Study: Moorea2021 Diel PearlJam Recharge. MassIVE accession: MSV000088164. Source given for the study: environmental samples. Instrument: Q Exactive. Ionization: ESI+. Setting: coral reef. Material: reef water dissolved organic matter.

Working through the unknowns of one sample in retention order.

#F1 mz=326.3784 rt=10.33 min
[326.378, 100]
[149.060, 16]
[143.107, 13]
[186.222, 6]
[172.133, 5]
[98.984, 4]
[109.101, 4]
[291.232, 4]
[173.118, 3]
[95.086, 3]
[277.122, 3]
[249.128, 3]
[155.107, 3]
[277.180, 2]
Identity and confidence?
Tentative composition C22H48N+. The call may need more than this one scan.

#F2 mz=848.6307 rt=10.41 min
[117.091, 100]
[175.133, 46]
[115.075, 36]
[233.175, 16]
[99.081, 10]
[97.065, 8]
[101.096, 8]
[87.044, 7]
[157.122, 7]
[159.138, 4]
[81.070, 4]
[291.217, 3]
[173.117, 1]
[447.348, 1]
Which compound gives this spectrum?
Likely CC(O)COC(C)COC(C)COC(C)COC(C)COC(C)COC(C)COC(C)COC(C)COC(C)COC(C)COC(C)COC(C)COC(C)CO (C42H86O15, [M+NH4]+). Estimated probability 0.78.
Assigned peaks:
- m/z 233.175 C12H25O4+
- m/z 175.133 C9H19O3+
- m/z 157.122 C9H17O2+
- m/z 117.091 C6H13O2+
- m/z 115.075 C6H11O2+
- m/z 101.096 C6H13O+
- m/z 99.081 C6H11O+
- m/z 97.065 C6H9O+
- m/z 87.044 C4H7O2+
Structure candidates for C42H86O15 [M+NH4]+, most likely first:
- CC(O)COC(C)COC(C)COC(C)COC(C)COC(C)COC(C)COC(C)COC(C)COC(C)COC(C)COC(C)COC(C)COC(C)CO: 78%
- something else: 22%

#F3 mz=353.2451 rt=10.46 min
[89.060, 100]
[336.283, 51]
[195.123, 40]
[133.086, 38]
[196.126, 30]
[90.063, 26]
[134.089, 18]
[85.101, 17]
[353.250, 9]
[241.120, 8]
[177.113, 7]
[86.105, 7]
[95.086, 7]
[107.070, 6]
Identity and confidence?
By mass alone: 133.086 C6H13O3+, 107.070 C4H11O3+, 95.086 C7H11+, 89.060 C4H9O2+, 85.101 C6H13+. Often a marker: 133.086 (polyethylene glycol unit), 89.060 (polyethylene glycol unit); isomers are possible. No confident formula. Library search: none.

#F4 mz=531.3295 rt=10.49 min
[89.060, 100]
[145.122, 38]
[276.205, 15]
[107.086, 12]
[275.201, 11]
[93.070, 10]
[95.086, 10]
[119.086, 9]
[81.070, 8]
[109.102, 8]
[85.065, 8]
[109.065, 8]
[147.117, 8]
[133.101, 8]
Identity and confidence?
Tentative composition C29H48NaO7+. Estimated probability 0.75.
Assigned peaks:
- m/z 275.201 C18H27O2+
- m/z 147.117 C11H15+
- m/z 145.122 C8H17O2+
- m/z 133.101 C10H13+
- m/z 119.086 C9H11+
- m/z 109.102 C8H13+
- m/z 109.065 C7H9O+
- m/z 107.086 C8H11+
- m/z 95.086 C7H11+
- m/z 93.070 C7H9+
- m/z 85.065 C5H9O+
- m/z 81.070 C6H9+

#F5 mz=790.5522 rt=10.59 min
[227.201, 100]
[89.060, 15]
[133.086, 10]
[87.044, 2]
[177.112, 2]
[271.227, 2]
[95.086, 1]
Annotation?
Likely CCCCCCCCCCCC(=O)OCCOCCOCCOCCOCCOCCOCCOCCOCCOCCOCCOCCOCCO or a close isomer (C38H76O15, [M+NH4]+). Estimated probability 0.73.
Assigned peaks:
- m/z 227.201 C14H27O2+
- m/z 133.086 C6H13O3+
- m/z 89.060 C4H9O2+
Structure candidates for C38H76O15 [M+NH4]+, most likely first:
- CCCCCCCCCCCC(=O)OCCOCCOCCOCCOCCOCCOCCOCCOCCOCCOCCOCCOCCO: 73%
- something else: 27%

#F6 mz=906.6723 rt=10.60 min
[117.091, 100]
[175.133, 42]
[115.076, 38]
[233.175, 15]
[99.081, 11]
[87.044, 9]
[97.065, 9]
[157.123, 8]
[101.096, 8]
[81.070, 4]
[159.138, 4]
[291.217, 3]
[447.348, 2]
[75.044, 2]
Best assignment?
Likely CC(O)COC(C)COC(C)COC(C)COC(C)COC(C)COC(C)COC(C)COC(C)COC(C)COC(C)COC(C)COC(C)COC(C)COC(C)CO (C45H92O16, [M+NH4]+). Estimated probability 0.77.
Assigned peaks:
- m/z 233.175 C12H25O4+
- m/z 175.133 C9H19O3+
- m/z 159.138 C9H19O2+
- m/z 157.123 C9H17O2+
- m/z 117.091 C6H13O2+
- m/z 115.076 C6H11O2+
- m/z 101.096 C6H13O+
- m/z 99.081 C6H11O+
- m/z 97.065 C6H9O+
- m/z 87.044 C4H7O2+
- m/z 81.070 C6H9+
Structure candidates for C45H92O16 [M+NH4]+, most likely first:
- CC(O)COC(C)COC(C)COC(C)COC(C)COC(C)COC(C)COC(C)COC(C)COC(C)COC(C)COC(C)COC(C)COC(C)COC(C)CO: 77%
- something else: 23%

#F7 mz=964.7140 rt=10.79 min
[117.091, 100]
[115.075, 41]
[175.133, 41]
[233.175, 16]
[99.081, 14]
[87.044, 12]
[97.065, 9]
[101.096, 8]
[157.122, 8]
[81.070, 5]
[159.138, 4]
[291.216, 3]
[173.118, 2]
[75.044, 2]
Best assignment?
Likely CC(O)COC(C)COC(C)COC(C)COC(C)COC(C)COC(C)COC(C)COC(C)COC(C)COC(C)COC(C)COC(C)COC(C)COC(C)COC(C)CO (C48H98O17, [M+NH4]+). Likely class: Organooxygen compounds. Estimated probability 0.75.
Assigned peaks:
- m/z 233.175 C12H25O4+
- m/z 175.133 C9H19O3+
- m/z 157.122 C9H17O2+
- m/z 117.091 C6H13O2+
- m/z 115.075 C6H11O2+
- m/z 101.096 C6H13O+
- m/z 99.081 C6H11O+
- m/z 97.065 C6H9O+
- m/z 87.044 C4H7O2+
- m/z 81.070 C6H9+
Structure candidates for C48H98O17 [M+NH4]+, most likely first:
- CC(O)COC(C)COC(C)COC(C)COC(C)COC(C)COC(C)COC(C)COC(C)COC(C)COC(C)COC(C)COC(C)COC(C)COC(C)COC(C)CO: 75%
- something else: 25%

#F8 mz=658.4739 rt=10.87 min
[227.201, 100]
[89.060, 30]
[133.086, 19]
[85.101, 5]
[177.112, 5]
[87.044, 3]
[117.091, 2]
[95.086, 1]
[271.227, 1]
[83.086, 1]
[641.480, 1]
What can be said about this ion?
[M+NH4]+ of C32H64O12; a weak lead is CCCCCCCCCCCC(=O)OCCOCCOCCOCCOCCOCCOCCOCCOCCOCCO or something close to it. Estimated probability 0.53.
Assigned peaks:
- m/z 227.201 C14H27O2+
- m/z 177.112 C8H17O4+
- m/z 133.086 C6H13O3+
- m/z 89.060 C4H9O2+
- m/z 85.101 C6H13+
Structure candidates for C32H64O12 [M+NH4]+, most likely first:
- CCCCCCCCCCCC(=O)OCCOCCOCCOCCOCCOCCOCCOCCOCCOCCO: 53%
- something else: 47%

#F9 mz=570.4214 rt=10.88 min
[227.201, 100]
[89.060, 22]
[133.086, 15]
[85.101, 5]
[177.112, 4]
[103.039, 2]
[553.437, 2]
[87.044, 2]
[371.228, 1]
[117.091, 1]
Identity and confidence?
Likely CCCCCCCCCCCC(=O)OCCOCCOCCOCCOCCOCCOCCOCCO or a close isomer (C28H56O10, [M+NH4]+). Likely class: Fatty Acyls. Estimated probability 0.75.
Assigned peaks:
- m/z 227.201 C14H27O2+
- m/z 177.112 C8H17O4+
- m/z 133.086 C6H13O3+
- m/z 89.060 C4H9O2+
- m/z 85.101 C6H13+
Structure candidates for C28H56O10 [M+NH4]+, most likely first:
- CCCCCCCCCCCC(=O)OCCOCCOCCOCCOCCOCCOCCOCCO: 75%
- something else: 25%

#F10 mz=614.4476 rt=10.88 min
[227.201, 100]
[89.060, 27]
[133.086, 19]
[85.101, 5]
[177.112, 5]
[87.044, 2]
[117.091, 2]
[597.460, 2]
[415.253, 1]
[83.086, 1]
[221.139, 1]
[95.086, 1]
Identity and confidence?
Likely CCCCCCCCCCCC(=O)OCCOCCOCCOCCOCCOCCOCCOCCOCCO or a close isomer (C30H60O11, [M+NH4]+). Likely class: Fatty Acyls. Estimated probability 0.72.
Assigned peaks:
- m/z 227.201 C14H27O2+
- m/z 177.112 C8H17O4+
- m/z 133.086 C6H13O3+
- m/z 89.060 C4H9O2+
- m/z 85.101 C6H13+
Structure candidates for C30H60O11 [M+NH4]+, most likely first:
- CCCCCCCCCCCC(=O)OCCOCCOCCOCCOCCOCCOCCOCCOCCO: 72%
- something else: 28%

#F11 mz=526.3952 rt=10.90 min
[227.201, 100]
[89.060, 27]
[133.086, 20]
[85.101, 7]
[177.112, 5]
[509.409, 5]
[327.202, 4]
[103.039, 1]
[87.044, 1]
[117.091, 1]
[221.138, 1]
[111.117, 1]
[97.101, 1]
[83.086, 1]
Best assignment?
Likely CCCCCCCCCCCC(=O)OCCOCCOCCOCCOCCOCCOCCO or a close isomer (C26H52O9, [M+NH4]+). Estimated probability 0.72.
Assigned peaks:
- m/z 327.202 C14H31O8+
- m/z 227.201 C14H27O2+
- m/z 177.112 C8H17O4+
- m/z 133.086 C6H13O3+
- m/z 89.060 C4H9O2+
- m/z 85.101 C6H13+
Structure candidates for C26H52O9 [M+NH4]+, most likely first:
- CCCCCCCCCCCC(=O)OCCOCCOCCOCCOCCOCCOCCO: 72%
- something else: 28%

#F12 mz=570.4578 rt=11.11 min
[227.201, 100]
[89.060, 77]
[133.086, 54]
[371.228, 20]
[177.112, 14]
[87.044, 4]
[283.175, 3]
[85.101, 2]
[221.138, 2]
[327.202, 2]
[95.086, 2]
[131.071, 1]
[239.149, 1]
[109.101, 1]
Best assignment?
Likely formula C29H60O9 ([M+NH4]+, ion C29H64NO9+). Estimated probability 0.89.
Assigned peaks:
- m/z 371.228 C16H35O9+
- m/z 227.201 C14H27O2+
- m/z 177.112 C8H17O4+
- m/z 133.086 C6H13O3+
- m/z 89.060 C4H9O2+
Structure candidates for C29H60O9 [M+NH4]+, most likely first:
- CCCCCCCCCCCCCOCCOCCOCCOCCOCCOCCOCCOCCO: 30%
- CC(C)CCCCCCCCCCOCCOCCOCCOCCOCCOCCOCCOCCO: 7%
- something else: 63%

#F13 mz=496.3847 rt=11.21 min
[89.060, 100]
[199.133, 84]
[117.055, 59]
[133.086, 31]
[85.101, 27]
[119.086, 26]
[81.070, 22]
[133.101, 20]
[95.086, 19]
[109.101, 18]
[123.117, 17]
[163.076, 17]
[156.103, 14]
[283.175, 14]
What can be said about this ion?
[M+NH4]+ of C25H50O8; a weak lead is CCCCCCCCCCCCOCCOCCOCCOCCOCCOCC(=O)OC or something close to it. A better scan would help confirm this. Estimated probability 0.69.
Assigned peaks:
- m/z 283.175 C12H27O7+
- m/z 199.133 C11H19O3+
- m/z 163.076 C10H11O2+
- m/z 156.103 C8H14NO2+
- m/z 133.101 C10H13+
- m/z 133.086 C6H13O3+
- m/z 123.117 C9H15+
- m/z 119.086 C9H11+
- m/z 117.055 C5H9O3+
- m/z 109.101 C8H13+
- m/z 95.086 C7H11+
- m/z 89.060 C4H9O2+
- m/z 85.101 C6H13+
- m/z 81.070 C6H9+
Structure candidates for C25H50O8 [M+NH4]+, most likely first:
- CCCCCCCCCCCCOCCOCCOCCOCCOCCOCC(=O)OC: 69%
- something else: 31%

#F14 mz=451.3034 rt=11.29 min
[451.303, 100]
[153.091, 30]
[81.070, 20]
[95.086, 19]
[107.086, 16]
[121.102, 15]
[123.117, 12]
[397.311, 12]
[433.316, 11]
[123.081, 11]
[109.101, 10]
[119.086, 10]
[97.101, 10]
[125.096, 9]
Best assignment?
Tentative composition C24H44NaO6+. Another ion of the same compound would help confirm this. Estimated probability 0.85.
Assigned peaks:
- m/z 451.303 C24H44NaO6+ precursor
- m/z 153.091 C9H13O2+
- m/z 125.096 C8H13O+
- m/z 123.117 C9H15+
- m/z 123.081 C8H11O+
- m/z 121.102 C9H13+
- m/z 119.086 C9H11+
- m/z 109.101 C8H13+
- m/z 107.086 C8H11+
- m/z 97.101 C7H13+
- m/z 95.086 C7H11+
- m/z 81.070 C6H9+

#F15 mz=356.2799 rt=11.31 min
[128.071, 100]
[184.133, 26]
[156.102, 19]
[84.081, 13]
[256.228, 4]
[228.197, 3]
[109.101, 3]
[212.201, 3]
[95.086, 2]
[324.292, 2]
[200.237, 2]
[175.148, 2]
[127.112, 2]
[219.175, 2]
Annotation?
Likely formula C20H37NO4 ([M+H]+, ion C20H38NO4+). Estimated probability 0.86.
Assigned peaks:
- m/z 184.133 C10H18NO2+
- m/z 156.102 C8H14NO2+
- m/z 128.071 C6H10NO2+
- m/z 84.081 C5H10N+
